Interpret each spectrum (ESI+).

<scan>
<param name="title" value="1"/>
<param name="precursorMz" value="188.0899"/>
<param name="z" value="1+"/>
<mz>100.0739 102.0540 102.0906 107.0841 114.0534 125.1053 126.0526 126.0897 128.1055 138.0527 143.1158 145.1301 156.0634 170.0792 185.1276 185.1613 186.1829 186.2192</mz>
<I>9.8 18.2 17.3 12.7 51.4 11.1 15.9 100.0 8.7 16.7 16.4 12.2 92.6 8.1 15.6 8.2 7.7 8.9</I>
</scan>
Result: Ion formula probably C8H14NO4+. RT 73 s. CE 13.
Peak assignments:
  m/z 100.0739 C5H10NO+
  m/z 102.0540 C4H8NO2+
  m/z 102.0906 C5H12NO+
  m/z 114.0534 C5H8NO2+
  m/z 126.0897 C7H12NO+
  m/z 156.0634 C7H10NO3+
  m/z 170.0792 C8H12NO3+

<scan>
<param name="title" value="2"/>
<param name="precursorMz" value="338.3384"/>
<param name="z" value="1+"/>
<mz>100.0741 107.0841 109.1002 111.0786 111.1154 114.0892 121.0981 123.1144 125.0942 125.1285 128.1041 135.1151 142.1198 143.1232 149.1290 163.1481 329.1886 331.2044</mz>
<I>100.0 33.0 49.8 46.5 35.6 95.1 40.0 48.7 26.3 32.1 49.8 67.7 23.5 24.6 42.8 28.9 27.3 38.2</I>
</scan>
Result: Ion formula probably C22H44NO+. A better scan would help confirm this. Much of the strong signal is not assigned to this ion. RT 63 s. CE 24.6.

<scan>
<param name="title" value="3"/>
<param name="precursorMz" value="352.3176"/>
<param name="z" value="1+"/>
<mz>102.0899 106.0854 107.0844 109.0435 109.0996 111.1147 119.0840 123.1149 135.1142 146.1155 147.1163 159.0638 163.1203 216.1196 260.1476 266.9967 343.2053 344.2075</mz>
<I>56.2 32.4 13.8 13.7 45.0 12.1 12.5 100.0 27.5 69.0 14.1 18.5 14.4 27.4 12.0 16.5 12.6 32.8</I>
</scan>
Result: Ion formula probably C22H42NO2+. RT 64 s. CE 26.
Peak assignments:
  m/z 102.0899 C5H12NO+
  m/z 106.0854 C4H12NO2+
  m/z 107.0844 C8H11+
  m/z 109.0996 C8H13+
  m/z 119.0840 C9H11+
  m/z 123.1149 C9H15+
  m/z 146.1155 C7H16NO2+

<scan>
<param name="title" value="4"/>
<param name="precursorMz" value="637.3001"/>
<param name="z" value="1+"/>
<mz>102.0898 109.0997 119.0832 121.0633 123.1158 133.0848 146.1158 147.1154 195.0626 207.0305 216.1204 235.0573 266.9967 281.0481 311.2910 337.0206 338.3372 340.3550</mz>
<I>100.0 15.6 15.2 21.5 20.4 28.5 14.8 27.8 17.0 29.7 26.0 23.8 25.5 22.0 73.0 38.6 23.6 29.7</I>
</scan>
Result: Ion formula probably C33H51O8P2+. A better scan would help confirm this. RT 61 s. CE 49.
Possible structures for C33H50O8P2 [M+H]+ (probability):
  CC(C)(C)c1ccc(OP2(=O)OCC3(CO2)COP(=O)(Oc2ccc(C(C)(C)C)cc2C(C)(C)C)OC3)c(C(C)(C)C)c1 0.19
  CC(C)(C)c1cccc(C(C)(C)C)c1OP1(=O)OCC2(CO1)COP(=O)(Oc1c(C(C)(C)C)cccc1C(C)(C)C)OC2 (in silico) 0.05
  other 0.76
Peak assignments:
  m/z 109.0997 C8H13+
  m/z 121.0633 C8H9O+
  m/z 123.1158 C9H15+
  m/z 147.1154 C11H15+
  m/z 195.0626 C10H11O4+
  m/z 235.0573 C12H11O5+
  m/z 311.2910 C20H39O2+
  m/z 337.0206 C11H15O8P2+

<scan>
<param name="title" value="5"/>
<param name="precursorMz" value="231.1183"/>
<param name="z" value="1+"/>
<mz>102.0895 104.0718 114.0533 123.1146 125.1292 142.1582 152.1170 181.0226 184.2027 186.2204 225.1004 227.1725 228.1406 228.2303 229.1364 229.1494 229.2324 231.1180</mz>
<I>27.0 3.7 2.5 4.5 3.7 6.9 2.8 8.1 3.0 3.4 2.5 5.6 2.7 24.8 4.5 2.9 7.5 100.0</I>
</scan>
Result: Unassigned. RT 72 s. CE 16.

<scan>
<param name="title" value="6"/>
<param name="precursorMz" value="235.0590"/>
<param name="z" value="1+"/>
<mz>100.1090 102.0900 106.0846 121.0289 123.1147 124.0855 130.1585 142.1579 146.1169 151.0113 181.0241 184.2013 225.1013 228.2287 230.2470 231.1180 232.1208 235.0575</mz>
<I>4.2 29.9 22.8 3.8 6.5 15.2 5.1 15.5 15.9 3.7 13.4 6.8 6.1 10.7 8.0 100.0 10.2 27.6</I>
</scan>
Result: Small ions: 124.0855 C6H10N3+, 106.0846 C4H12NO2+. RT 75 s. CE 16.

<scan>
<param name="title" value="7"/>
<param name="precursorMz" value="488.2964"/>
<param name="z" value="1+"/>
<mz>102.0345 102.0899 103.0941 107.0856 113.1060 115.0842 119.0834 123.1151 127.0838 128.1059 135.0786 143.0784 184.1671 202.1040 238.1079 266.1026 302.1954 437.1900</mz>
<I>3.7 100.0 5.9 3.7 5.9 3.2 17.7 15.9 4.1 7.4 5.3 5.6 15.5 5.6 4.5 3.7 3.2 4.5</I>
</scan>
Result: Ion formula probably C28H42NO6+. RT 72 s. CE 36.6.
Peak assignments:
  m/z 102.0899 C5H12NO+
  m/z 123.1151 C9H15+
  m/z 128.1059 C7H14NO+
  m/z 135.0786 C9H11O+
  m/z 184.1671 C11H22NO+

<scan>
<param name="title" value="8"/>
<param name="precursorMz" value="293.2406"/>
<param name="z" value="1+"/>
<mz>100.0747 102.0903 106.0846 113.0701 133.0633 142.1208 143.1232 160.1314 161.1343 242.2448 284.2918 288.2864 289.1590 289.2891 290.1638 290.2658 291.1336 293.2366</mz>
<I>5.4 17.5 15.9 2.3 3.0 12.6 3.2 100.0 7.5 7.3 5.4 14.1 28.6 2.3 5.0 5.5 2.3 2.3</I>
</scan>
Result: [M+H]+ of C14H32N2O4, probably Edetol, CC(O)CN(CCN(CC(C)O)CC(C)O)CC(C)O. RT 72 s. CE 21.
Possible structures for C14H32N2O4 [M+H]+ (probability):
  Edetol, CC(O)CN(CCN(CC(C)O)CC(C)O)CC(C)O 0.72
  other 0.28
Peak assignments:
  m/z 100.0747 C5H10NO+
  m/z 102.0903 C5H12NO+
  m/z 106.0846 C4H12NO2+
  m/z 142.1208 C8H16NO+
  m/z 160.1314 C8H18NO2+

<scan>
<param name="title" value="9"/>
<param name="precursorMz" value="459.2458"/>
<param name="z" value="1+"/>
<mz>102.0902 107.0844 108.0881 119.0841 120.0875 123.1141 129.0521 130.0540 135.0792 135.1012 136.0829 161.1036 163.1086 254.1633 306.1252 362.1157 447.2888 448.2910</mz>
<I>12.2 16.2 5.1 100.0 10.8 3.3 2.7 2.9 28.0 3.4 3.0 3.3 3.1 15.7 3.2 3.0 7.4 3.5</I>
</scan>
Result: Small ions: 119.0841 C9H11+, 107.0844 C8H11+. RT 69 s. CE 34.

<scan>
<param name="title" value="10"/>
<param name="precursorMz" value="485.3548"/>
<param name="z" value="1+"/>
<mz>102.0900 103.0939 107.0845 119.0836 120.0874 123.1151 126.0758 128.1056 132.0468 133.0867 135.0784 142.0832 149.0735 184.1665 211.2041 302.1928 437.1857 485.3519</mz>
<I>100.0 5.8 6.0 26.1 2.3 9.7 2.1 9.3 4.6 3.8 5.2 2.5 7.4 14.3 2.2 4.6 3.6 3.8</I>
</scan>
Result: [M+H]+ of C26H48N2O6; a weak lead is CC1(C)CC(OC(=O)CCC(=O)OC2CC(C)(C)N(CCO)C(C)(C)C2)CC(C)(C)N1CCO or something close to it. RT 69 s. CE 36.
Possible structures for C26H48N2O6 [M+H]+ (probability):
  CC1(C)CC(OC(=O)CCC(=O)OC2CC(C)(C)N(CCO)C(C)(C)C2)CC(C)(C)N1CCO 0.39
  CCON1C(C)(C)CC(OC(=O)CCC(=O)OC2CC(C)(C)N(OCC)C(C)(C)C2)CC1(C)C 0.04
  other 0.57
Peak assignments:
  m/z 102.0900 C5H12NO+
  m/z 107.0845 C8H11+
  m/z 119.0836 C9H11+
  m/z 123.1151 C9H15+
  m/z 128.1056 C7H14NO+
  m/z 135.0784 C9H11O+
  m/z 302.1928 C15H28NO5+
  m/z 485.3519 C26H49N2O6+ (precursor)

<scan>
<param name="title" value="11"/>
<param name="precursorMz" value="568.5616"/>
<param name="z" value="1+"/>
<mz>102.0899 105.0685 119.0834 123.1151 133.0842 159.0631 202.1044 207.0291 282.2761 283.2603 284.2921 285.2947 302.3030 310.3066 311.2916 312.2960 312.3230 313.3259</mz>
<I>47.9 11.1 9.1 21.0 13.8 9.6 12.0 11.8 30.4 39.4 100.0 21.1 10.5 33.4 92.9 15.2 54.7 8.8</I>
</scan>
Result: Ion formula probably C36H74NO3+. A better scan would help confirm this. RT 60 s. CE 43.
Peak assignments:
  m/z 102.0899 C5H12NO+
  m/z 105.0685 C8H9+
  m/z 123.1151 C9H15+
  m/z 282.2761 C18H36NO+
  m/z 283.2603 C18H35O2+
  m/z 284.2921 C18H38NO+
  m/z 302.3030 C18H40NO2+
  m/z 310.3066 C20H40NO+
  m/z 311.2916 C20H39O2+
  m/z 312.3230 C20H42NO+

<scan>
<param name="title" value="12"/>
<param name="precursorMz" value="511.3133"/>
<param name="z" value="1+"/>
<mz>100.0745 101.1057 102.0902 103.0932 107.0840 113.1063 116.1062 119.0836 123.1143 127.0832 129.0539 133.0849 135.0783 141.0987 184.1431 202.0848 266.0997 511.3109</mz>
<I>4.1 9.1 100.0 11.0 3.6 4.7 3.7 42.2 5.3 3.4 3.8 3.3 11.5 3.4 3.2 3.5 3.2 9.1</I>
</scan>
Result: Small ions: 119.0836 C9H11+, 101.1057 C5H13N2+. RT 72 s. CE 38.

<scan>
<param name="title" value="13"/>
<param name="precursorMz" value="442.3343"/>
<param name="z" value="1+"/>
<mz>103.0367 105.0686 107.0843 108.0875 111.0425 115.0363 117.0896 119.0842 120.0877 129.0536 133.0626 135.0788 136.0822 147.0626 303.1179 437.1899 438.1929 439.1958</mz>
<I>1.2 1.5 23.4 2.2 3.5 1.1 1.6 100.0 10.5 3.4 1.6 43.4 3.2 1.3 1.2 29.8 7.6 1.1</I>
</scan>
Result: Small ions: 119.0842 C9H11+, 107.0843 C8H11+. RT 67 s. CE 33.

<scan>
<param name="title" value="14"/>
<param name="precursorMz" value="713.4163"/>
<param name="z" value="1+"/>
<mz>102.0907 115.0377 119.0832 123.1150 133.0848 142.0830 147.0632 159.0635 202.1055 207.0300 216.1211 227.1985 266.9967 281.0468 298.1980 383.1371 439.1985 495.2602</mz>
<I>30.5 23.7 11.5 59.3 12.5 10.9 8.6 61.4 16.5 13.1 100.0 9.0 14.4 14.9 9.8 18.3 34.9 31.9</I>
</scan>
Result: Small ions: 123.1150 C9H15+, 115.0377 C5H7O3+, 102.0907 C5H12NO+. RT 60 s. CE 55.

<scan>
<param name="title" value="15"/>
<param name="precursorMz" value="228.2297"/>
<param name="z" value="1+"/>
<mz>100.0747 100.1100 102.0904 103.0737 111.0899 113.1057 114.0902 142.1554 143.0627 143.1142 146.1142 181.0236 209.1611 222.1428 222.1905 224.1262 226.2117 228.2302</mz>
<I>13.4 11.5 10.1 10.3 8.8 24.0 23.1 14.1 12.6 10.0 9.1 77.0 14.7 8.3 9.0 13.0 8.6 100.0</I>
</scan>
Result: Ion formula probably C14H30NO+. A better scan would help confirm this. RT 73 s. CE 16.

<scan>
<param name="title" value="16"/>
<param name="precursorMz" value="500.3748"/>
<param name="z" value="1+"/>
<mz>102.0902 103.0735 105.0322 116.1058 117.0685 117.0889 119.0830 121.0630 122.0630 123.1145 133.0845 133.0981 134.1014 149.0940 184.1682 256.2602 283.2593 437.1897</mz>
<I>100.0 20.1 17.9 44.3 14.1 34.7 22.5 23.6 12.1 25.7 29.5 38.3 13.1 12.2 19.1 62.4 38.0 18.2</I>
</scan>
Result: Small ions: 117.0685 C9H9+. RT 65 s. CE 38.

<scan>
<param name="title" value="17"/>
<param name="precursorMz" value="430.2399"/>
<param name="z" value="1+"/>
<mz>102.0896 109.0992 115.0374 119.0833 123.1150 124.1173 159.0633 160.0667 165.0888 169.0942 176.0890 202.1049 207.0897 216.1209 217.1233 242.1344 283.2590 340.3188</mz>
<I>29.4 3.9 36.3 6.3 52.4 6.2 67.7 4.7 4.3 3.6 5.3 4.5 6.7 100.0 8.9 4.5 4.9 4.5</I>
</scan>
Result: [M+H]+ of C21H35NO8; a weak lead is COC(=O)CCC(=O)OCCN1C(C)(C)CC(OC(=O)CCC(=O)OC)CC1(C)C or something close to it. RT 60 s. CE 32.
Possible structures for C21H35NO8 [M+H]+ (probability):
  COC(=O)CCC(=O)OCCN1C(C)(C)CC(OC(=O)CCC(=O)OC)CC1(C)C 0.44
  other 0.56
Peak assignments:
  m/z 102.0896 C5H12NO+
  m/z 115.0374 C5H7O3+
  m/z 123.1150 C9H15+
  m/z 159.0633 C7H11O4+
  m/z 165.0888 C10H13O2+
  m/z 202.1049 C9H16NO4+
  m/z 216.1209 C10H18NO4+

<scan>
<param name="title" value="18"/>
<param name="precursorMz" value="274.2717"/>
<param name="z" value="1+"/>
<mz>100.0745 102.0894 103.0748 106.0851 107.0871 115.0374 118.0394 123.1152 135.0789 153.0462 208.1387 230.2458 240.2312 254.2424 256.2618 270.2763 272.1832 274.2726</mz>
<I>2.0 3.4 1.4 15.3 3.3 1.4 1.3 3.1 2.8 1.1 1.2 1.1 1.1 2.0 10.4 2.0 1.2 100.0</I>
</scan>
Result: Ion formula probably C16H36NO2+. RT 69 s. CE 19.
Possible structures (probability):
  Palmitic acid, CCCCCCCCCCCCCCCC(=O)O as [M+NH4]+ 0.25
  Lauryldiethanolamine, CCCCCCCCCCCCN(CCO)CCO as [M+H]+ 0.09
  other 0.66
Peak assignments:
  m/z 100.0745 C5H10NO+
  m/z 103.0748 C5H11O2+
  m/z 106.0851 C4H12NO2+
  m/z 123.1152 C9H15+
  m/z 230.2458 C14H32NO+
  m/z 240.2312 C15H30NO+
  m/z 256.2618 C16H34NO+
  m/z 274.2726 C16H36NO2+ (precursor)

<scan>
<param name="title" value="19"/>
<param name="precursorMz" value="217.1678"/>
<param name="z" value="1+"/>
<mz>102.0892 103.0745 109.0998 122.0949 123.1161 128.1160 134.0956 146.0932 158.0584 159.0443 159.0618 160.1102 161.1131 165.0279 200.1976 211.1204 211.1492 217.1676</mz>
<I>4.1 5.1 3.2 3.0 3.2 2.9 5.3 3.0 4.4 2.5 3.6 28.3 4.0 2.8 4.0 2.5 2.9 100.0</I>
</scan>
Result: Tentative formulas, best first: C14H21N2+ (33% of fragment height). Small ions: 160.1102 C11H14N+, 134.0956 C9H12N+, 123.1161 C9H15+, 122.0949 C8H12N+, 109.0998 C8H13+. RT 70 s. CE 15.

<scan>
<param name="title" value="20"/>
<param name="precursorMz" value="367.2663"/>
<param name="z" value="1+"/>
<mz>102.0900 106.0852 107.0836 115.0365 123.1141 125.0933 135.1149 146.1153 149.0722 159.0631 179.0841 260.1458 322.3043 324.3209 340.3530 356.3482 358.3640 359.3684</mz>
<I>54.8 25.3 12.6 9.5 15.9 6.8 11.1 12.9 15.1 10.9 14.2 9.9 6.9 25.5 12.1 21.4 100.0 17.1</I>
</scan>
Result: Small ions: 135.1149 C10H15+, 106.0852 C4H12NO2+. RT 67 s. CE 27.

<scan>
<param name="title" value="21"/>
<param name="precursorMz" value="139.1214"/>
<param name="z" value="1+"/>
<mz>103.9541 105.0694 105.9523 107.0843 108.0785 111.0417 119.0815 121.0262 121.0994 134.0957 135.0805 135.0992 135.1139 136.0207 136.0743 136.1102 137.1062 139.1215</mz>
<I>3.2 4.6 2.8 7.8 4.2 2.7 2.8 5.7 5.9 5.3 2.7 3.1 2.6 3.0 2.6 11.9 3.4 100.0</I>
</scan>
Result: Ion formula probably C8H15N2+. A better scan would help confirm this. RT 64 s. CE 9.

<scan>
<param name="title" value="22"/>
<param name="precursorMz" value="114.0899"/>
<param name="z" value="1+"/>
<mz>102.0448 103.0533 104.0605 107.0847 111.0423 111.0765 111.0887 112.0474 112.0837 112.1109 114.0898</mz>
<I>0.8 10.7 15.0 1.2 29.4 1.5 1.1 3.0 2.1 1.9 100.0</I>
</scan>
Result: Unknown. RT 70 s. CE 7.

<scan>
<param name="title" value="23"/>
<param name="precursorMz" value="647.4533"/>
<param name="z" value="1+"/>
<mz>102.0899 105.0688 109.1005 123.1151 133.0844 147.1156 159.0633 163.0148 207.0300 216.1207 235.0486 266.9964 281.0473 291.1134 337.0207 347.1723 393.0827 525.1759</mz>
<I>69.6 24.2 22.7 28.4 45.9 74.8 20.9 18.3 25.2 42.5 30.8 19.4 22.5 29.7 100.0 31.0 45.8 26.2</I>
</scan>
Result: Ion formula probably C42H64O3P+. The call may need more than this one scan. RT 61 s. CE 49.

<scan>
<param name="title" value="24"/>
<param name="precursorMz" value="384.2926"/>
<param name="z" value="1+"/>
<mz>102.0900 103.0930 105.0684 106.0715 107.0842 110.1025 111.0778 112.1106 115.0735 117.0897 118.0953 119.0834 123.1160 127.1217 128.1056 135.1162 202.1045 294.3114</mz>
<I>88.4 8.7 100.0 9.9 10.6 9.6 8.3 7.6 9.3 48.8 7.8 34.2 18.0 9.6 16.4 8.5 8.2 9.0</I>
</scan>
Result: Small ions: 135.1162 C10H15+, 127.1217 C7H15N2+, 123.1160 C9H15+, 112.1106 C7H14N+, 107.0842 C8H11+, 105.0684 C8H9+. RT 67 s. CE 28.

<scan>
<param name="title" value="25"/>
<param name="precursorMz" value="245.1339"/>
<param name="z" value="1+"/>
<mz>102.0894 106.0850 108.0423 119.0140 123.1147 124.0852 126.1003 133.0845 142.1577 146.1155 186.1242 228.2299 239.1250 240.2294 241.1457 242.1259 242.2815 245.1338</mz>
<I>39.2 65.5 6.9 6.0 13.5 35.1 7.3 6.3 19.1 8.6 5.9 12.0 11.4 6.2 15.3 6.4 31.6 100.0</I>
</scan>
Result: Ion formula probably C8H17N6O3+. Another ion of the same compound would help confirm this. RT 72 s. CE 17.
Peak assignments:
  m/z 106.0850 C4H12NO2+
  m/z 108.0423 C4H4N4+•
  m/z 124.0852 C6H10N3+
  m/z 245.1338 C8H17N6O3+ (precursor)

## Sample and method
Species: Homo sapiens
Acquired on: Agilent 6550 QTOF
Method: HILIC positive mode
Clinical group: unexplained infertility
Material: follicular fluid
This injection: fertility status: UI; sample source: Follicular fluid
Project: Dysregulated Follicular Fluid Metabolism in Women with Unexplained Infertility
